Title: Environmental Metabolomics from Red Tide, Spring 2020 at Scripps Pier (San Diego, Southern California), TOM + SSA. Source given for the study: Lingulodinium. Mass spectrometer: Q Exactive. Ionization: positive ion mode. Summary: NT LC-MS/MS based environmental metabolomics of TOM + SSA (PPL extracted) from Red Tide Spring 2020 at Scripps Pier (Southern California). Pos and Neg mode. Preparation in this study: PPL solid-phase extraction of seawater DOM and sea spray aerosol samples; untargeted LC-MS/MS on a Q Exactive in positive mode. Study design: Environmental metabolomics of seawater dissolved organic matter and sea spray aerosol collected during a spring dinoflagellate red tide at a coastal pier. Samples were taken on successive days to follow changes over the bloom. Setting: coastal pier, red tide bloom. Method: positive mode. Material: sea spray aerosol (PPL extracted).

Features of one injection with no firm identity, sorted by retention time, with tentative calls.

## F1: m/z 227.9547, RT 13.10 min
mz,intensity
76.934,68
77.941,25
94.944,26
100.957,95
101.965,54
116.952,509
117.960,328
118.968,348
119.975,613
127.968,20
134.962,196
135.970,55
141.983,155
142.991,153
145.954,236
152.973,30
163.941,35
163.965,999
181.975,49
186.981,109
Reads as inorganic or metal-containing ion.

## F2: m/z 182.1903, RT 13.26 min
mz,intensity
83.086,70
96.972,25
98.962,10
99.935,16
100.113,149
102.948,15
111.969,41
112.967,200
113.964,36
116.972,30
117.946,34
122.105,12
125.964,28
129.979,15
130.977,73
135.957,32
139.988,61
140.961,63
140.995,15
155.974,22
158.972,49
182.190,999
Composition C12H24N+; not identified further.

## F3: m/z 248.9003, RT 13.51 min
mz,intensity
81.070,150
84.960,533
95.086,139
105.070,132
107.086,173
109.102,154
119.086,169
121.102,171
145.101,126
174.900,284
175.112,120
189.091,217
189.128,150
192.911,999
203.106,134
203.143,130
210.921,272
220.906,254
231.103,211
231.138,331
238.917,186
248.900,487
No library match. No confident formula. Neutral losses: CO to 220.906, C2H2O3 to 174.900.

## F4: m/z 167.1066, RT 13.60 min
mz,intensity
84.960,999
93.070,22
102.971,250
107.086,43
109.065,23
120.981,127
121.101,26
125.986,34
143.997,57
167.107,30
Tentative composition C10H15O2+. Some main peaks are unassigned, so the spectrum may be mixed.

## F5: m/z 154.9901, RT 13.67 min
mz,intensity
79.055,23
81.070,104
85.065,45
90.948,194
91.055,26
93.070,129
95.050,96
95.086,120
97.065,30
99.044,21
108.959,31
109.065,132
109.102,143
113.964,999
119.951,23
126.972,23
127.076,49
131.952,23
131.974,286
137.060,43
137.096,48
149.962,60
Probably not a sample metabolite as such: iron adduct ion, FeC4H7N2O+.

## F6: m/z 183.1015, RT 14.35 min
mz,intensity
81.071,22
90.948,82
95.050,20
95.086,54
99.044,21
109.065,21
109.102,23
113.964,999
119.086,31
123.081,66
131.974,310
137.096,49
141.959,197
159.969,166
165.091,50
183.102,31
Reads as inorganic or metal-containing ion.
